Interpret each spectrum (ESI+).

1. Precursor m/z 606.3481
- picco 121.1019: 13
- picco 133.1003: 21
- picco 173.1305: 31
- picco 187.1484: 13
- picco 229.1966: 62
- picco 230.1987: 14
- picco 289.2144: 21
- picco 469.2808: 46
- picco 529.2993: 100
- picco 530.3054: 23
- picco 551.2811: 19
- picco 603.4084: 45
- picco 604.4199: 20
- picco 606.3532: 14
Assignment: Best ion formula, uncertain: C29H52NO12+. A better scan would help confirm this. Observed at 357 s.

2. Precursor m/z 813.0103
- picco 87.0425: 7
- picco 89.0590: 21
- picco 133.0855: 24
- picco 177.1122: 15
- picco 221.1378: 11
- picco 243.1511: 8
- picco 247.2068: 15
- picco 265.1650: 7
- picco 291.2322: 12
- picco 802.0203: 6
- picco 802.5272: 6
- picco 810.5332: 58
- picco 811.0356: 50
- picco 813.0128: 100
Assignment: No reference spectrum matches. No confident formula. Small ions: 133.0855 C6H13O3+, 89.0590 C4H9O2+. Often a marker: 133.0855 (polyethylene glycol unit), 89.0590 (polyethylene glycol unit); isomers are possible. Observed at 370 s.

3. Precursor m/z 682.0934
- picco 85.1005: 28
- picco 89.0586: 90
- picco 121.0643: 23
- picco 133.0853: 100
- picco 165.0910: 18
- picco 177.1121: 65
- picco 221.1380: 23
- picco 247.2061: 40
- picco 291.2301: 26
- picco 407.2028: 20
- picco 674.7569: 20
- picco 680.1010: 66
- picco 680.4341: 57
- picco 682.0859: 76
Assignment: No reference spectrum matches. No confident formula. Small ions: 165.0910 C10H13O2+, 133.0853 C6H13O3+, 121.0643 C8H9O+, 85.1005 C6H13+. Often a marker: 133.0853 (polyethylene glycol unit); isomers are possible. Observed at 366 s.

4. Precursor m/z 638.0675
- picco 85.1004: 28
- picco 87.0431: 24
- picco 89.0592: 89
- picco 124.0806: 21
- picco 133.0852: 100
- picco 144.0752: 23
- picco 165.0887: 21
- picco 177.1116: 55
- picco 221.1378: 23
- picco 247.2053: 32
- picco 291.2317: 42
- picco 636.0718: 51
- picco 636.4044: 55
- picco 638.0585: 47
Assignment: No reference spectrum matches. No confident formula. Small ions: 133.0852 C6H13O3+, 89.0592 C4H9O2+. Often a marker: 133.0852 (polyethylene glycol unit), 89.0592 (polyethylene glycol unit); isomers are possible. Observed at 367 s.

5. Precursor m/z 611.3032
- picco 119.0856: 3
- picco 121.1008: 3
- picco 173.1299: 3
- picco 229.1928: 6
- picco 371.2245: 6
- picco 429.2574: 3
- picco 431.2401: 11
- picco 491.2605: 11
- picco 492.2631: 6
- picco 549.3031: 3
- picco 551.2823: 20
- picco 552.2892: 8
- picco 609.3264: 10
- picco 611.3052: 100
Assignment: Best ion formula, uncertain: C29H48NaO12+. A better scan would help confirm this. Observed at 357 s.
Peak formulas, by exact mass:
611.3052 = precursor
552.2892 = C27H45NaO10+•
551.2823 = C27H44NaO10+
549.3031 = C28H46NaO9+
491.2605 = C25H40NaO8+
431.2401 = C23H36NaO6+
121.1008 = C9H13+
119.0856 = C9H11+

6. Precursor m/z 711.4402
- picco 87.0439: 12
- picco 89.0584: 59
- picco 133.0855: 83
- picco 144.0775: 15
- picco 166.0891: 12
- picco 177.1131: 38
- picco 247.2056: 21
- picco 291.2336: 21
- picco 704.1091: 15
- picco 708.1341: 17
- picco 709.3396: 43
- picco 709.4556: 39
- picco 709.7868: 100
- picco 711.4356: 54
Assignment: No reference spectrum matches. No confident formula. Small ions: 133.0855 C6H13O3+, 87.0439 C4H7O2+. Often a marker: 133.0855 (polyethylene glycol unit); isomers are possible. Observed at 365 s.

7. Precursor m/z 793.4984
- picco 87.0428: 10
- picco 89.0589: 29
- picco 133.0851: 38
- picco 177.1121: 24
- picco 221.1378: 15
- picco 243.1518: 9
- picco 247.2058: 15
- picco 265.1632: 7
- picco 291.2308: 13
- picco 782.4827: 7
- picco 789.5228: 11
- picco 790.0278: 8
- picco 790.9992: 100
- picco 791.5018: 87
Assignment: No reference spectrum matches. No confident formula. Small ions: 133.0851 C6H13O3+. Often a marker: 133.0851 (polyethylene glycol unit); isomers are possible. Observed at 370 s.

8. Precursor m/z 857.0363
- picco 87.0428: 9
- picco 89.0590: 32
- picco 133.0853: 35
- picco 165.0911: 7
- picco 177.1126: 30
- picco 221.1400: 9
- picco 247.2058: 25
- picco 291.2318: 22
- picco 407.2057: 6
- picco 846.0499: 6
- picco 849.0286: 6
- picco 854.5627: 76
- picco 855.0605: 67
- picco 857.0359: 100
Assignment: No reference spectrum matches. No confident formula. Small ions: 165.0911 C10H13O2+, 133.0853 C6H13O3+, 89.0590 C4H9O2+. Often a marker: 133.0853 (polyethylene glycol unit), 89.0590 (polyethylene glycol unit); isomers are possible. Observed at 369 s.

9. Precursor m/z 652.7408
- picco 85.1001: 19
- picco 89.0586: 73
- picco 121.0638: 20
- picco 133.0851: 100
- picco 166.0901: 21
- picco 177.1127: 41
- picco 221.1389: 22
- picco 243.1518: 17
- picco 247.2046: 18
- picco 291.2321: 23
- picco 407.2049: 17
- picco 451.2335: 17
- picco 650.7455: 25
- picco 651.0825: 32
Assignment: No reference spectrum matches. No confident formula. Observed at 367 s.

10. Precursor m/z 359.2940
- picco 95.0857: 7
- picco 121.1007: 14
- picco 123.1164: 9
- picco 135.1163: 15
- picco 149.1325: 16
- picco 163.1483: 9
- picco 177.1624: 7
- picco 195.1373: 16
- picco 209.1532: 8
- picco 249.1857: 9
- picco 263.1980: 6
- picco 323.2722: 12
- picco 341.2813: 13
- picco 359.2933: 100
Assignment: Tentatively Lithocholic acid, CC(CCC(=O)O)C1CCC2C3CCC4CC(O)CCC4(C)C3CCC12C (C24H40O3, [M+H-H2O]+). Observed at 369 s.
Ranked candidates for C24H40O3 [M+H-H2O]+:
Lithocholic acid, CC(CCC(=O)O)C1CCC2C3CCC4CC(O)CCC4(C)C3CCC12C, p=0.51
CC(CCC(=O)O)C1CCC2C3CCC4(O)CCCCC4(C)C3CCC12C, p=0.04
CC(CCC(=O)O)C1CCC2C3CCC4CCCC(O)C4(C)C3CCC12C, p=0.04
none of these, p=0.41
Peak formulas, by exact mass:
359.2933 = precursor
323.2722 = C24H35+
209.1532 = C13H21O2+
195.1373 = C12H19O2+
163.1483 = C12H19+
149.1325 = C11H17+
135.1163 = C10H15+
123.1164 = C9H15+
121.1007 = C9H13+
95.0857 = C7H11+

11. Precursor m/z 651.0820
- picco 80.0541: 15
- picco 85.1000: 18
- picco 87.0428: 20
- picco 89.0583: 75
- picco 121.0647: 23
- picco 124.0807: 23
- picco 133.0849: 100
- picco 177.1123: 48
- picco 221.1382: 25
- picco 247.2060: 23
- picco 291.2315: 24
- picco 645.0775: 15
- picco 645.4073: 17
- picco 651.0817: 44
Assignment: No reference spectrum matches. No confident formula. Small ions: 121.0647 C8H9O+. Observed at 367 s.

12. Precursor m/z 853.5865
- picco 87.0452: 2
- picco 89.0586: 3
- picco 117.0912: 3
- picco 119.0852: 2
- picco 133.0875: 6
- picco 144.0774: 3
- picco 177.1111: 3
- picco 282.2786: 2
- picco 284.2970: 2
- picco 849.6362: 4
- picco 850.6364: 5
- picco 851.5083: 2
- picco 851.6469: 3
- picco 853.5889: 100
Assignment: Best ion formula, uncertain: C42H86NaO15+. This ion alone may not settle the call. Observed at 364 s.

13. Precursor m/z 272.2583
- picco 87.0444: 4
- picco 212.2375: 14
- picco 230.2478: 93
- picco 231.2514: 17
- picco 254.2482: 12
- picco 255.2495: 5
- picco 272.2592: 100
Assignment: Ion formula C16H34NO2+; adduct and structure open. A better scan would help confirm this. Observed at 360 s.
Ranked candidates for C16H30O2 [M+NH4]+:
Dodecyl methacrylate, C=C(C)C(=O)OCCCCCCCCCCCC, p=0.16
none of these, p=0.84
Peak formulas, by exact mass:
272.2592 = precursor
254.2482 = C16H32NO+
230.2478 = C14H32NO+
212.2375 = C14H30N+
87.0444 = C4H7O2+

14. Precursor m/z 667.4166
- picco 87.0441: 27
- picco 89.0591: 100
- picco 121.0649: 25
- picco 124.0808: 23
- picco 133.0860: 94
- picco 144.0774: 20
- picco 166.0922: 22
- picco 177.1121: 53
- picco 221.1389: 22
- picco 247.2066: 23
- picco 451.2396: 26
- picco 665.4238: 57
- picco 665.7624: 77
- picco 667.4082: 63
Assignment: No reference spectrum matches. No confident formula. Small ions: 133.0860 C6H13O3+, 121.0649 C8H9O+, 89.0591 C4H9O2+, 87.0441 C4H7O2+. Often a marker: 133.0860 (polyethylene glycol unit), 89.0591 (polyethylene glycol unit); isomers are possible. Observed at 367 s.

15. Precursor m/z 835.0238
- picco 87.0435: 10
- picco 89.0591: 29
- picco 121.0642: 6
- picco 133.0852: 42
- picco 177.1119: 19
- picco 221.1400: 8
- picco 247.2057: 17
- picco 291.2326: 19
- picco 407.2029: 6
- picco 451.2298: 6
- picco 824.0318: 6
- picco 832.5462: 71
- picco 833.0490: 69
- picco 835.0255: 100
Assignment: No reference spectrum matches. No confident formula. Small ions: 133.0852 C6H13O3+, 121.0642 C8H9O+, 89.0591 C4H9O2+, 87.0435 C4H7O2+. Often a marker: 133.0852 (polyethylene glycol unit), 89.0591 (polyethylene glycol unit); isomers are possible. Observed at 370 s.

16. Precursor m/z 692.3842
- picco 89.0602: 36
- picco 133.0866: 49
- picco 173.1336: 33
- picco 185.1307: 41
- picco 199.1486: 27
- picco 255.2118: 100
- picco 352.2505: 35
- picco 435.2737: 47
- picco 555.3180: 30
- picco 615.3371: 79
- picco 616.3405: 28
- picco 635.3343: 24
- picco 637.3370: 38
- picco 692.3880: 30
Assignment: Best ion formula, uncertain: C33H58NO14+. A better scan would help confirm this. Observed at 362 s.

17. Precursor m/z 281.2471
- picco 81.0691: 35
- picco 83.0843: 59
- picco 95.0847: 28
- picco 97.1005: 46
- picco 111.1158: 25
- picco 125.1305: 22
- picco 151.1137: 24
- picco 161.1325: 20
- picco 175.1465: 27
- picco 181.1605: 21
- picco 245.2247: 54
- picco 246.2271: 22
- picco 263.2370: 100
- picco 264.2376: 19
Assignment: Ion formula C18H33O2+; adduct and structure open. A better scan would help confirm this. Observed at 365 s.

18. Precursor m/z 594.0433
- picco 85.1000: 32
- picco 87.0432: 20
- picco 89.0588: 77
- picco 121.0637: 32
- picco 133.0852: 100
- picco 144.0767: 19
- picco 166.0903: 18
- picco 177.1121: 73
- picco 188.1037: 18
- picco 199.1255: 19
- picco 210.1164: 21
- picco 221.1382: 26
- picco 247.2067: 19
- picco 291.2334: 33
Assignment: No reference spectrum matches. No confident formula. Small ions: 144.0767 C5H10N3O2+, 133.0852 C6H13O3+. Often a marker: 133.0852 (polyethylene glycol unit); isomers are possible. Observed at 368 s.

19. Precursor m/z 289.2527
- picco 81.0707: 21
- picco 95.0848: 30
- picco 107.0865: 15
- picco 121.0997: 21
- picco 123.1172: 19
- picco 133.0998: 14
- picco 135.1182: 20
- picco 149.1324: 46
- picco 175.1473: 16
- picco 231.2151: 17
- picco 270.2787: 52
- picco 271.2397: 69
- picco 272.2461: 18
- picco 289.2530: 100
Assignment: Ion formula C20H33O+; adduct and structure open. A better scan would help confirm this. Observed at 359 s.

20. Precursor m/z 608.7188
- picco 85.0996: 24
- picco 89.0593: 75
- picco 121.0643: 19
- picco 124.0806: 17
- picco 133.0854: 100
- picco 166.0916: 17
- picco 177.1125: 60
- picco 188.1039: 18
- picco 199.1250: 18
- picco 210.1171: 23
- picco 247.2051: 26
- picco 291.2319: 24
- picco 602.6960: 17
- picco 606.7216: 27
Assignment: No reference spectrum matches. No confident formula. Small ions: 133.0854 C6H13O3+, 121.0643 C8H9O+, 89.0593 C4H9O2+. Often a marker: 133.0854 (polyethylene glycol unit), 89.0593 (polyethylene glycol unit); isomers are possible. Observed at 368 s.

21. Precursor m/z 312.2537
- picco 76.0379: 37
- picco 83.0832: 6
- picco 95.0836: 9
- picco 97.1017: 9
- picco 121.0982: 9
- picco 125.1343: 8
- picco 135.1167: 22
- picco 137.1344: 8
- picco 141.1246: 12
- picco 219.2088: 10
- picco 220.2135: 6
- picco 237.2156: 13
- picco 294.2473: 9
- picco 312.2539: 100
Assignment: Ion formula C18H34NO3+; adduct and structure open. Observed at 363 s.

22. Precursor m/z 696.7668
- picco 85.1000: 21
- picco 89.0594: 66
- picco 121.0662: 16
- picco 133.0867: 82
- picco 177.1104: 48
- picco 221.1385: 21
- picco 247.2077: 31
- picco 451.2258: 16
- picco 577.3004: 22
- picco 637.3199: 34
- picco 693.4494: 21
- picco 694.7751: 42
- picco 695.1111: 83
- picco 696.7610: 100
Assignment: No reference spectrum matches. No confident formula. Small ions: 89.0594 C4H9O2+. Often a marker: 89.0594 (polyethylene glycol unit); isomers are possible. Observed at 366 s.

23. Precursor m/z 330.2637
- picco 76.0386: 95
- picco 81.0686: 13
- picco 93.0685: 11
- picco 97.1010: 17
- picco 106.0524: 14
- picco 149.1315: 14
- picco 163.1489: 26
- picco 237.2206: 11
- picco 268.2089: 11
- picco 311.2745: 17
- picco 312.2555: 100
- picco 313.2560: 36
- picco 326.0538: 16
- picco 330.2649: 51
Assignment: Ion formula C18H36NO4+; adduct and structure open. Observed at 360 s.

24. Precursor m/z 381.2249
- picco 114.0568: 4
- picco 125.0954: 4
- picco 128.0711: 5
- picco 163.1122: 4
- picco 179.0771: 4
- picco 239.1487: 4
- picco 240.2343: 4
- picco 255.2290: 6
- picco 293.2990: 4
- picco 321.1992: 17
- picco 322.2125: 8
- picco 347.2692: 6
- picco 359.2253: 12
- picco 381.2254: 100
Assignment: Best ion formula, uncertain: C19H34NaO6+. A better scan would help confirm this. Observed at 365 s.

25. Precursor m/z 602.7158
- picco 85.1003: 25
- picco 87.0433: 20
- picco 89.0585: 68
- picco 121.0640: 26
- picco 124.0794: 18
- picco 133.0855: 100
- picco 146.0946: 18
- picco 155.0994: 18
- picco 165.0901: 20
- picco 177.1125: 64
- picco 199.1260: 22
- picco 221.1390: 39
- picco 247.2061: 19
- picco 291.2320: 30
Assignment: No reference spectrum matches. No confident formula. Small ions: 133.0855 C6H13O3+, 121.0640 C8H9O+. Often a marker: 133.0855 (polyethylene glycol unit); isomers are possible. Observed at 368 s.

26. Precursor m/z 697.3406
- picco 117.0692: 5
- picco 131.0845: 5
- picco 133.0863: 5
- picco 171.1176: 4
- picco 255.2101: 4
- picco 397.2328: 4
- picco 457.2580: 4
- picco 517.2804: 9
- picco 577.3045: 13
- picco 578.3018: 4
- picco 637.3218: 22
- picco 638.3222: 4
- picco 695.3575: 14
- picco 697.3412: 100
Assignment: Best ion formula, uncertain: C33H54NaO14+. A better scan would help confirm this. Observed at 364 s.

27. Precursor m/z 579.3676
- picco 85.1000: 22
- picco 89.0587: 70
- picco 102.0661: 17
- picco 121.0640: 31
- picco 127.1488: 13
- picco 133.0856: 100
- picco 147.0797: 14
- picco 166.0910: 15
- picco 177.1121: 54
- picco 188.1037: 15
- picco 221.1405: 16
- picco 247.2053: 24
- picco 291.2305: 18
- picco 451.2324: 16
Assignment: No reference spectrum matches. No confident formula. Small ions: 147.0797 C10H11O+, 133.0856 C6H13O3+, 121.0640 C8H9O+, 102.0661 C3H8N3O+. Often a marker: 133.0856 (polyethylene glycol unit); isomers are possible. Observed at 369 s.

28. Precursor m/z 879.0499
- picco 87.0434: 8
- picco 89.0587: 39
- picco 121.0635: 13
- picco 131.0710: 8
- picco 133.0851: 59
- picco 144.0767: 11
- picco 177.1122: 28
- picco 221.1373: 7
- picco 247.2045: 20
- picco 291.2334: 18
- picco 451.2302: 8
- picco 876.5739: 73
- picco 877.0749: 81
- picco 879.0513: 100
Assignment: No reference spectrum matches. No confident formula. Small ions: 144.0767 C5H10N3O2+, 133.0851 C6H13O3+, 87.0434 C4H7O2+. Often a marker: 133.0851 (polyethylene glycol unit); isomers are possible. Observed at 369 s.

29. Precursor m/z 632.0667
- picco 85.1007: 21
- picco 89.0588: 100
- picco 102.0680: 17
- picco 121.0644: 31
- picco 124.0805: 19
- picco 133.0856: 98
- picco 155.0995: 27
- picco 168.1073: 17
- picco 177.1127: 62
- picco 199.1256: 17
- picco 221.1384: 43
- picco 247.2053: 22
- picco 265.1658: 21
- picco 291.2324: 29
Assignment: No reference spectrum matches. No confident formula. Small ions: 133.0856 C6H13O3+, 121.0644 C8H9O+, 85.1007 C6H13+. Often a marker: 133.0856 (polyethylene glycol unit); isomers are possible. Observed at 367 s.

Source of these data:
Organism: Homo sapiens
Instrument: maXis
Preparation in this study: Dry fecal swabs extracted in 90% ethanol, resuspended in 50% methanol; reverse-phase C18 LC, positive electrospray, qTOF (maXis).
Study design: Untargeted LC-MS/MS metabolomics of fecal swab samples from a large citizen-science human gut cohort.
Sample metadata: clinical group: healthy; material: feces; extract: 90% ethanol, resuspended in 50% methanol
Title: AmericanGut3K dataset
